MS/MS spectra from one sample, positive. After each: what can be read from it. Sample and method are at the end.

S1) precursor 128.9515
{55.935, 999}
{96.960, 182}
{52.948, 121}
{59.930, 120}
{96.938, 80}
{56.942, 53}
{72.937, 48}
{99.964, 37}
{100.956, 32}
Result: Reads as inorganic or metal-containing ion. Confidence 0.80.

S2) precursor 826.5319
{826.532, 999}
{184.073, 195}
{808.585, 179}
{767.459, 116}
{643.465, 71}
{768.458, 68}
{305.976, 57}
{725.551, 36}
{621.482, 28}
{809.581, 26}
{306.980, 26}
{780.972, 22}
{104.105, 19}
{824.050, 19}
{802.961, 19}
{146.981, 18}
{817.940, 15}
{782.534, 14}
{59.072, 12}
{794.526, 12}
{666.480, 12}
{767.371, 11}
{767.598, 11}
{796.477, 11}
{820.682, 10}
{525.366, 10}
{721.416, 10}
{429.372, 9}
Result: Ion formula probably C46H78NNaO8P+. Confidence 0.65.
Fragment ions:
  826.532 C46H78NNaO8P+ precursor
  768.458 C42H68NNaO8P+ loss of C4H10
  767.459 C43H69NaO8P+ loss of C3H9N
  305.976 C10H6NNaO7P+
  146.981 C2H5NaO4P+

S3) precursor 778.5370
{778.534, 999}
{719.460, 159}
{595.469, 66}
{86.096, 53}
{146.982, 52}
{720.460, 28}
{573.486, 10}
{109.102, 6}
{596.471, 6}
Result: A weak lead: PC 36:6, C44H76NO8P, [M+H]+. This spectrum alone may not be enough to confirm it. Confidence 0.55.
Fragment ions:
  778.534 C44H77NO8P+ precursor
  720.460 C40H67NO8P+ loss of C4H10
  719.460 C41H68O8P+ loss of C3H9N
  573.486 C37H65O4+
  109.102 C8H13+
  86.096 C5H12N+

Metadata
Species: Homo sapiens
Instrument: 6545 Q-TOF LC/MS
Dataset: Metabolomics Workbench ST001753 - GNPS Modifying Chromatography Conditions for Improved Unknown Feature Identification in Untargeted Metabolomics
Tags: GNPS
